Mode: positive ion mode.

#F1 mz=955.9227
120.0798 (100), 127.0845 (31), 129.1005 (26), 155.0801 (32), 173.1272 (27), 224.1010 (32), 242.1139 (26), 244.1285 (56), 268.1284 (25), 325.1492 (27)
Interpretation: Small ions: 120.0798 C8H10N+. No confident formula. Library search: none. Eluted at 5.1 min.

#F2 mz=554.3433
104.1072 (20, C5H14NO+), 124.9970 (6), 184.0724 (100, C5H15NO4P+), 185.0732 (6), 279.2315 (13, C18H31O2+), 353.2712 (9), 354.2683 (7), 371.2816 (16), 552.3260 (7), 554.3442 (32, precursor)
Interpretation: Ion C26H53NO9P+, likely [M+H]+ of C26H52NO9P; structure open. Likely class: Glycerophospholipids. Eluted at 5.4 min.
Possible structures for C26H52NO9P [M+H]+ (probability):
  0.09 CC(=O)OC(COCCCCCCCCCCCCCCCC(=O)O)COP(=O)([O-])OCC[N+](C)(C)C
  0.91 not listed

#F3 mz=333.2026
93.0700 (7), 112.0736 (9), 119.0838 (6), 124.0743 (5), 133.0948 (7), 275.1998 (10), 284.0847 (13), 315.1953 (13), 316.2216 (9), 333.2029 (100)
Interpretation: Tentative composition C18H30NaO4+. Eluted at 5.8 min.

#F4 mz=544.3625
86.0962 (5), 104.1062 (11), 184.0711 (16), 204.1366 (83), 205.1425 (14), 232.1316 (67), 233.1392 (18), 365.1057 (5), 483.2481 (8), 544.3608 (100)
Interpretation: Small ions: 104.1062 C5H14NO+, 86.0962 C5H12N+. Tentative formulas, best first: C32H50NO6+ (75% of fragment height). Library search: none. Eluted at 7.4 min.

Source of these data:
Source given for the study: food metagenome
Instrument: maXis
Sample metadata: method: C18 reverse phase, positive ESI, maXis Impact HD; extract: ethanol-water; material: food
Study: GFOP - Food - Plate1-26;28
MassIVE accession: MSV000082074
